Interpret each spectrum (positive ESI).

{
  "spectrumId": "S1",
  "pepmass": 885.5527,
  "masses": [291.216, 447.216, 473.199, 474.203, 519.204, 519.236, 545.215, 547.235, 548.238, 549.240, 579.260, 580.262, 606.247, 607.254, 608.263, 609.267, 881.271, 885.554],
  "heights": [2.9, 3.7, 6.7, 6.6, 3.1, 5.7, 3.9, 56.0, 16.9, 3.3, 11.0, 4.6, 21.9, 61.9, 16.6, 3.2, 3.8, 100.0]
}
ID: Likely formula C55H72N4O6 ([M+H]+, ion C55H73N4O6+). Confidence 0.86. tR 9.4 min.
Chance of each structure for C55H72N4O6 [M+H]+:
- C=CC1=C(C)C2=NC1=CC1=NC(=C(CC)C1=CO)C=c1[nH]c3c(c1C)C(=O)C(C(=O)OC)C=3C1=NC(=C2)C(C)C1CCC(=O)OCC=C(C)CCCC(C)CCCC(C)CCCC(C)C (0.30)
- C=CC1=C(C)C2=NC1=CC1=NC(=CC3=NC4=C(C5=NC(=C2)C(C)C5CCC(=O)OCC=C(C)CCCC(C)CCCC(C)CCCC(C)C)C(O)(C(=O)OC)C(=O)C4=C3C)C(CC)=C1C (0.07)
- C=CC1=C2C=C3N=C(C=c4[nH]c5c(c4C)C(=O)C(C(=O)OC)C=5C4=NC(=CC(=N2)C1=CO)C(C)C4CCC(=O)OCC=C(C)CCCC(C)CCCC(C)CCCC(C)C)C(CC)=C3C (0.04)
- not listed (0.59)
Peaks:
- 885.554: C55H73N4O6+ precursor
- 608.263: C35H36N4O6+•
- 607.254: C35H35N4O6+
- 606.247: C35H34N4O6+•
- 579.260: C34H35N4O5+
- 547.235: C33H31N4O4+
- 519.204: C31H27N4O4+
- 474.203: C27H28N3O5+
- 291.216: C15H31O5+

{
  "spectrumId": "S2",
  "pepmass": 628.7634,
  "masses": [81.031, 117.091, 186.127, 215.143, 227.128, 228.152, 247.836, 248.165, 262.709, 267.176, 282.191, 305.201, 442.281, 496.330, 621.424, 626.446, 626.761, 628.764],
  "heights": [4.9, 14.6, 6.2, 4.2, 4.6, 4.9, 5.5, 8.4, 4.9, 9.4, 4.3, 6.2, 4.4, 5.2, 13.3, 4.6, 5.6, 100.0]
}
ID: Likely inorganic or metal-containing ion. This scan alone may not settle the call. Confidence 0.72. tR 9.5 min.

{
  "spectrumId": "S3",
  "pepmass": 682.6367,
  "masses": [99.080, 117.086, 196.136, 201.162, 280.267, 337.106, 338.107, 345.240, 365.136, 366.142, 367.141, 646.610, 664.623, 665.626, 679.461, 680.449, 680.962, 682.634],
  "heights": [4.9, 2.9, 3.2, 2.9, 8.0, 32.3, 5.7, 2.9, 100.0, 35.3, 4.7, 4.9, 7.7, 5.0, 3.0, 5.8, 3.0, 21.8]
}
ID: Composition C42H84NO5+; not identified further. tR 9.5 min.

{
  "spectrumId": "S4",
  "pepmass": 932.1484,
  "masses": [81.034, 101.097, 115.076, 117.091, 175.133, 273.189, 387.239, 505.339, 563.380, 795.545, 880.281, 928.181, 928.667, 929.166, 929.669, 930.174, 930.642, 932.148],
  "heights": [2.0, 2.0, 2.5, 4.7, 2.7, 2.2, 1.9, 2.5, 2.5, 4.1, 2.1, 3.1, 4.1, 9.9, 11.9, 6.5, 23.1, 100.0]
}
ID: By mass alone: 115.076 C6H11O2+, 101.097 C6H13O+, 81.034 C5H5O+. tR 9.5 min.

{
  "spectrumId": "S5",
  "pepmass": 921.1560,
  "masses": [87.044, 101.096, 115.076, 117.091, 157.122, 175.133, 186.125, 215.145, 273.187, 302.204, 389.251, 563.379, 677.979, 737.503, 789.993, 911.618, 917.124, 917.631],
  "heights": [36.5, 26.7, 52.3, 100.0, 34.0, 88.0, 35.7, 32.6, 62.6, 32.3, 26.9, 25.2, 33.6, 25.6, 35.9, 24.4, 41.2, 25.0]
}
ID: By mass alone: 115.076 C6H11O2+, 87.044 C4H7O2+. tR 9.5 min.

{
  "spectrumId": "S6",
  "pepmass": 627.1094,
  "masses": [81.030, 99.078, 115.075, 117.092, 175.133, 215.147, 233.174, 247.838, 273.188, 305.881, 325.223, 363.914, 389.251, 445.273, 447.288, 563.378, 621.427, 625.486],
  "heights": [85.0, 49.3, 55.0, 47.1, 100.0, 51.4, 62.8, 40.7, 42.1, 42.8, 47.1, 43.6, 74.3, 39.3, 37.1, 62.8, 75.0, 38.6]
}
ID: Tentative composition C20H29N4O15P2+. tR 9.5 min.

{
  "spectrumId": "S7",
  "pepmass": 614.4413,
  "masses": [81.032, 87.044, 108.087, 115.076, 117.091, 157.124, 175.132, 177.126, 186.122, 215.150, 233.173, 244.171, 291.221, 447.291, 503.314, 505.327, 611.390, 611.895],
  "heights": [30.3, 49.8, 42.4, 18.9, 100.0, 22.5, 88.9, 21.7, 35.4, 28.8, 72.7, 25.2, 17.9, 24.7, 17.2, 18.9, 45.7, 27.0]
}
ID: By mass alone: 117.091 C6H13O2+, 115.076 C6H11O2+, 87.044 C4H7O2+. tR 9.5 min.

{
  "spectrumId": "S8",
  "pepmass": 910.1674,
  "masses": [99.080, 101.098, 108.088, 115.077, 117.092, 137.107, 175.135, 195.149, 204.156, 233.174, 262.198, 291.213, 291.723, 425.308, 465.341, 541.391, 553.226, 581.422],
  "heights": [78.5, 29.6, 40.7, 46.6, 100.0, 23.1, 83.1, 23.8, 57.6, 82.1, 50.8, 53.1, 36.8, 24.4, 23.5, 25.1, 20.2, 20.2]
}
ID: By mass alone: 137.107 C8H13N2+. tR 9.5 min.

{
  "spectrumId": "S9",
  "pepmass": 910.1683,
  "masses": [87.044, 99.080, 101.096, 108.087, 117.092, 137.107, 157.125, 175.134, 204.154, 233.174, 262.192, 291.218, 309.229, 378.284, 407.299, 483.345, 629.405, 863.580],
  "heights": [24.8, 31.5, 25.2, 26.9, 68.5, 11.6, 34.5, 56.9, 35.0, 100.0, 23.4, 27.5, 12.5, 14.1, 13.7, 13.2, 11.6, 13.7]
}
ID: By mass alone: 137.107 C8H13N2+, 117.092 C6H13O2+, 87.044 C4H7O2+. tR 9.6 min.

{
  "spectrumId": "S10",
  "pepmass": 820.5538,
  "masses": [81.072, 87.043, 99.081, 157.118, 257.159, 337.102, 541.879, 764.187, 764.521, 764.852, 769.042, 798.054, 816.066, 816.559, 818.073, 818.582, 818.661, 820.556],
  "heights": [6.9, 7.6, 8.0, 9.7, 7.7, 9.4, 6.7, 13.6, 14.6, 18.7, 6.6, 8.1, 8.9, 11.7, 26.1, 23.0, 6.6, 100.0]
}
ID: By mass alone: 99.081 C6H11O+, 87.043 C4H7O2+. tR 9.6 min.

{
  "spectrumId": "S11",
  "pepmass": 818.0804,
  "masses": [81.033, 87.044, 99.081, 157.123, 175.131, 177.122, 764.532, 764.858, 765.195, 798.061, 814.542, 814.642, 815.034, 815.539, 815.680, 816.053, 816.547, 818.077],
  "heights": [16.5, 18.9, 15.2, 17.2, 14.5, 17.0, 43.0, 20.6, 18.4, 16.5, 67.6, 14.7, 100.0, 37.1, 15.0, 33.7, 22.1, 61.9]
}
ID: By mass alone: 157.123 C9H17O2+, 99.081 C6H11O+, 87.044 C4H7O2+. tR 9.6 min.

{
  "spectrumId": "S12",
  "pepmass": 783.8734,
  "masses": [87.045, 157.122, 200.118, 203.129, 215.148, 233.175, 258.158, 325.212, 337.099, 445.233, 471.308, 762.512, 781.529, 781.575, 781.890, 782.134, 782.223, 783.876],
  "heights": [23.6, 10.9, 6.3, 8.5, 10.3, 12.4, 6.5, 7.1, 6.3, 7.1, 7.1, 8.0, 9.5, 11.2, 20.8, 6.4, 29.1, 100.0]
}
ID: By mass alone: 87.045 C4H7O2+. tR 9.6 min.

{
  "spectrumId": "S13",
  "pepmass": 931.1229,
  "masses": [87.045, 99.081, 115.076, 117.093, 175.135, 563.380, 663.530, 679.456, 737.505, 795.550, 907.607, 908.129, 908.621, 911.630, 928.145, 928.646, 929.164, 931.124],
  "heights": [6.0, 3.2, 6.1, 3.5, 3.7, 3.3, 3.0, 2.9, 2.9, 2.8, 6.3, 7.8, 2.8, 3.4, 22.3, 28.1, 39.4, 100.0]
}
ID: By mass alone: 115.076 C6H11O2+, 99.081 C6H11O+, 87.045 C4H7O2+. tR 9.6 min.

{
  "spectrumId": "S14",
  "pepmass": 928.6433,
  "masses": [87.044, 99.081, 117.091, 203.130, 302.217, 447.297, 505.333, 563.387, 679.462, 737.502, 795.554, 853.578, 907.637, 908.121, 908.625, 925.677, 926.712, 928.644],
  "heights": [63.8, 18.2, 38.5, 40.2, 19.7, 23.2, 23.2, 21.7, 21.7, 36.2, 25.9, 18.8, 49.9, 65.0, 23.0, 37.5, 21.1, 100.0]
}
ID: By mass alone: 117.091 C6H13O2+, 99.081 C6H11O+, 87.044 C4H7O2+. tR 9.6 min.

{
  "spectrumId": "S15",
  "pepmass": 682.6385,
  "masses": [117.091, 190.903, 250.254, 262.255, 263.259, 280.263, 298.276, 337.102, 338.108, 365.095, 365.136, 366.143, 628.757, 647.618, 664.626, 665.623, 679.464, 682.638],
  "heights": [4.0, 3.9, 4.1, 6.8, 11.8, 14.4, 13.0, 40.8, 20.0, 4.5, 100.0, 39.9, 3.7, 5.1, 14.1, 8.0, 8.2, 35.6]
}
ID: Composition C42H84NO5+; not identified further. tR 9.6 min.

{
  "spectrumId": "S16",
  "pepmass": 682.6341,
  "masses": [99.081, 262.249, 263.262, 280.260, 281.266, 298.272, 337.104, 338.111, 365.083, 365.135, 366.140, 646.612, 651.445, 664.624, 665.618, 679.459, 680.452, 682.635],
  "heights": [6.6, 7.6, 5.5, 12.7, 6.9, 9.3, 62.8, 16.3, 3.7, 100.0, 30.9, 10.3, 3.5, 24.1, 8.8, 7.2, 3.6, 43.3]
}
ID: Composition C42H84NO5+; not identified further. tR 9.7 min.

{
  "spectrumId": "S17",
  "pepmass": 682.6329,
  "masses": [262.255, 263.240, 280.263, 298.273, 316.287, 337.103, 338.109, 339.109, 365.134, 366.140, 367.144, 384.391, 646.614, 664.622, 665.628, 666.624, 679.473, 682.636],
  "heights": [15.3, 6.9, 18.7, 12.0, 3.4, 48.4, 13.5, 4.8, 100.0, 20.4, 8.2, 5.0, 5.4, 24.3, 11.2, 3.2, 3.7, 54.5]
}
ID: Composition C42H84NO5+; not identified further. tR 9.7 min.

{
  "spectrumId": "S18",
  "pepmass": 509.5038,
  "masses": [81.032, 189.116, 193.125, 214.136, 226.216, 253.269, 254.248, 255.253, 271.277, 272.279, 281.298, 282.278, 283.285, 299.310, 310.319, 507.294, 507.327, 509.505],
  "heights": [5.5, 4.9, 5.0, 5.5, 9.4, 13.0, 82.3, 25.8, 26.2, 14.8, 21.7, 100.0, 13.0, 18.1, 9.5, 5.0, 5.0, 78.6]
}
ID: Tentatively N-[2-(tetradecanoylamino)ethyl]hexadecanamide, CCCCCCCCCCCCCCCC(=O)NCCNC(=O)CCCCCCCCCCCCC or a related isomer (C32H64N2O2, [M+H]+). This scan alone may not settle the call. Confidence 0.60. tR 9.7 min.
Chance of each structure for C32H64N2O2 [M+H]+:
- N-[2-(tetradecanoylamino)ethyl]hexadecanamide, CCCCCCCCCCCCCCCC(=O)NCCNC(=O)CCCCCCCCCCCCC (0.60)
- not listed (0.40)
Peaks:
- 509.505: C32H65N2O2+ precursor
- 282.278: C18H36NO+
- 254.248: C16H32NO+
- 226.216: C14H28NO+

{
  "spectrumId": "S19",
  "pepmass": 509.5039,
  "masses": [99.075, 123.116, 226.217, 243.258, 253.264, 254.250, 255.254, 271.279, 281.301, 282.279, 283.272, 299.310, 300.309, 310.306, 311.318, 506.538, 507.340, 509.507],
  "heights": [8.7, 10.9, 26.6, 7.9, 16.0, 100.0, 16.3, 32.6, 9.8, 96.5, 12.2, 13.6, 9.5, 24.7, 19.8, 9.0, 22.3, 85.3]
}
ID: Composition C32H65N2O2+; not identified further. This scan alone may not settle the call. tR 9.7 min.

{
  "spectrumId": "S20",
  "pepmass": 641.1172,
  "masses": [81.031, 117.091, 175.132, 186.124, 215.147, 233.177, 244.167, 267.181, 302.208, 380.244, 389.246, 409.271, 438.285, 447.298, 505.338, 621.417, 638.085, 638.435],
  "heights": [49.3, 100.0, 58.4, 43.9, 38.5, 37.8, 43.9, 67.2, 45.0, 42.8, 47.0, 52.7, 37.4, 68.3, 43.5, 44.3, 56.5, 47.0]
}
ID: Tentative composition C30H25O16+. This scan alone may not settle the call. Much of the strong signal is not assigned to this ion. tR 9.7 min.

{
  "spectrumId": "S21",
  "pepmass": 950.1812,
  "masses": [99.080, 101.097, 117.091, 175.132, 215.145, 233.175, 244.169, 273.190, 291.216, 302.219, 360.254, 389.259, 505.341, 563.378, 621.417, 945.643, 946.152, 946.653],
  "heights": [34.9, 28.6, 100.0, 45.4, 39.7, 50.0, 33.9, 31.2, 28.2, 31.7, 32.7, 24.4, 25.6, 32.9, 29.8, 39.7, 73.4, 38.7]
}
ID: By mass alone: 117.091 C6H13O2+, 101.097 C6H13O+. tR 9.7 min.

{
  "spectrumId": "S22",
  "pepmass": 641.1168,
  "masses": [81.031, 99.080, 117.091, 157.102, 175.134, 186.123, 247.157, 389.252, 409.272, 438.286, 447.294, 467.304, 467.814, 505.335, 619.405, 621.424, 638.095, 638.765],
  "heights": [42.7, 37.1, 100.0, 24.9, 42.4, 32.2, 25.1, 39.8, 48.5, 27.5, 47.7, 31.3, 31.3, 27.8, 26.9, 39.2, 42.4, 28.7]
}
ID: Tentative composition C30H25O16+. This scan alone may not settle the call. Much of the strong signal is not assigned to this ion. tR 9.7 min.

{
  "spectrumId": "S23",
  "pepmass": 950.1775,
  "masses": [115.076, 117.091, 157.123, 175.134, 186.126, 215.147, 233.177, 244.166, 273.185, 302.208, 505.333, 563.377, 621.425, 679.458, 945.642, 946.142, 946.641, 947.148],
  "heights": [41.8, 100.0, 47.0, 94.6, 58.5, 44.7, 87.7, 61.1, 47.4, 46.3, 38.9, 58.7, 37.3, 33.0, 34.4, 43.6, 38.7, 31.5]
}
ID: By mass alone: 157.123 C9H17O2+, 115.076 C6H11O2+. tR 9.8 min.

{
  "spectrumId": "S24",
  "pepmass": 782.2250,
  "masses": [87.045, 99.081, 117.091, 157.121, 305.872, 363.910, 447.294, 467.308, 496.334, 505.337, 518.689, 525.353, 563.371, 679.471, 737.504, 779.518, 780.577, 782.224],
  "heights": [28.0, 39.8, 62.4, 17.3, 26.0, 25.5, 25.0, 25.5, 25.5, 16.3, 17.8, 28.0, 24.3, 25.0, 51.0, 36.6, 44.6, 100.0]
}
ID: By mass alone: 117.091 C6H13O2+, 99.081 C6H11O+, 87.045 C4H7O2+. tR 9.8 min.

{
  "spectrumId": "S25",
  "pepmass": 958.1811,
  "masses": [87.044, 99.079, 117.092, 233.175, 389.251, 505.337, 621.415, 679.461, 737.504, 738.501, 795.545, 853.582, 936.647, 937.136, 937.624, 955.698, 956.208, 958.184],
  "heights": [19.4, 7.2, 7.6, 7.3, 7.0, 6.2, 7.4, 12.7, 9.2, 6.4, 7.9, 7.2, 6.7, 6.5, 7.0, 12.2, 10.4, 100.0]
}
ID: By mass alone: 117.092 C6H13O2+, 87.044 C4H7O2+. tR 9.8 min.

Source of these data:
Species: Homo sapiens
MS platform: maXis
Study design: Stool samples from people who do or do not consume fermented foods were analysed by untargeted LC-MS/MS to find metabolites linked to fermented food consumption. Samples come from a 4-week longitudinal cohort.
This injection: material: feces
Title: Danone fermentation study
